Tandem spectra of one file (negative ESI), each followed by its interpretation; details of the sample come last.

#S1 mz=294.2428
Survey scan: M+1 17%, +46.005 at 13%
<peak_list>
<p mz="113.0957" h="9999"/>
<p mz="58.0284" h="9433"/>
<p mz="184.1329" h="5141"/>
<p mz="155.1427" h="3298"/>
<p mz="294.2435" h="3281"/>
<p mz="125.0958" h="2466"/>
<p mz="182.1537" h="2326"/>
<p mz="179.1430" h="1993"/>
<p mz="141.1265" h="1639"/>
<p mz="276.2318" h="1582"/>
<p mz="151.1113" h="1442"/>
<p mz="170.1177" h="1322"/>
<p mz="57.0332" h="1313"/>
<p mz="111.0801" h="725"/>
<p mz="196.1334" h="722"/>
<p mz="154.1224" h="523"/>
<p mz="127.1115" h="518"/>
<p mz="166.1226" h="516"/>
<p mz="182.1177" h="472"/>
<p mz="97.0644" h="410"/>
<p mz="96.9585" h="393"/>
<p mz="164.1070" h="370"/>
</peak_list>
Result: Tentative composition C18H32NO2-. It comes off at 1.7 min. CE 35.

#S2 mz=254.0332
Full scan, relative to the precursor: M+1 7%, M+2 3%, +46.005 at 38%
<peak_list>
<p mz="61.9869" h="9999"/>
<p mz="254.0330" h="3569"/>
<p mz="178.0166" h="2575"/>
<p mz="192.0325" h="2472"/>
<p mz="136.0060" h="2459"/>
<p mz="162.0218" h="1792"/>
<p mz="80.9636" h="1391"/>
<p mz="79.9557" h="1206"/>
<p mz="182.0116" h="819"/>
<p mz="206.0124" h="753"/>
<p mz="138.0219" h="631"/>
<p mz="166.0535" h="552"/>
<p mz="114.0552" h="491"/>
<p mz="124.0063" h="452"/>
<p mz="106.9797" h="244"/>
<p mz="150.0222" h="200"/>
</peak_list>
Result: Tentative composition C7H12NO7S-. Another ion of the same compound would help confirm this. It comes off at 6.0 min. CE 35.

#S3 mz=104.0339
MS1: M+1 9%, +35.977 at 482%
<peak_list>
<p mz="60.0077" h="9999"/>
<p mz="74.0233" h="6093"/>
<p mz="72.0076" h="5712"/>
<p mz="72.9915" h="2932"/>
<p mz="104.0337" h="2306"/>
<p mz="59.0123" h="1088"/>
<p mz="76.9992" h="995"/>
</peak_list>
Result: Neutral losses: CH2O to 74.0233, CH5N to 72.9915, CH4O to 72.0076, CH3NO to 59.0123. No confident formula. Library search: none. It comes off at 9.5 min. CE 35.

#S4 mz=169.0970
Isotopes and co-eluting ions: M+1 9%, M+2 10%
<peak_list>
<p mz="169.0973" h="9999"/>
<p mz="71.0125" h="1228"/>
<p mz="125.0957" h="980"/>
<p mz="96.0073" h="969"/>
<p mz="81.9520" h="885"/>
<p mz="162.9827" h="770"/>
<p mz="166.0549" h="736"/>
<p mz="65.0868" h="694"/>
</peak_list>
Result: Tentative composition C8H13N2O2-. This spectrum alone may not be enough to confirm it. It comes off at 17.4 min. CE 35.

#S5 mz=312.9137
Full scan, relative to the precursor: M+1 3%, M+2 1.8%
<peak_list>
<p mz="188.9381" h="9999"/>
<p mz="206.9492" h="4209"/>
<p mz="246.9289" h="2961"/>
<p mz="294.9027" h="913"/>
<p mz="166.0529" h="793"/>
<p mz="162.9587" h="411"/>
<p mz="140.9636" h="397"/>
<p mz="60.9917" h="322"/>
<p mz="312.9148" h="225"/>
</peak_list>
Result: Reads as inorganic or metal-containing ion. It comes off at 17.9 min. CE 35.

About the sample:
Source: Mus musculus
Instrument: Thermo Q Exactive Orbitrap
Study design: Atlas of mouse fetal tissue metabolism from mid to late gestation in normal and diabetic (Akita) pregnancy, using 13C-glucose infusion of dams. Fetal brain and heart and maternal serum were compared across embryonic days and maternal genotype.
Sample metadata: treatment: 13C-glucose infusion of dam for 3 hours; genotype: wild type dam; material: fetal brain; time: embryonic day 12; health: normal pregnancy (euglycemic)
Study: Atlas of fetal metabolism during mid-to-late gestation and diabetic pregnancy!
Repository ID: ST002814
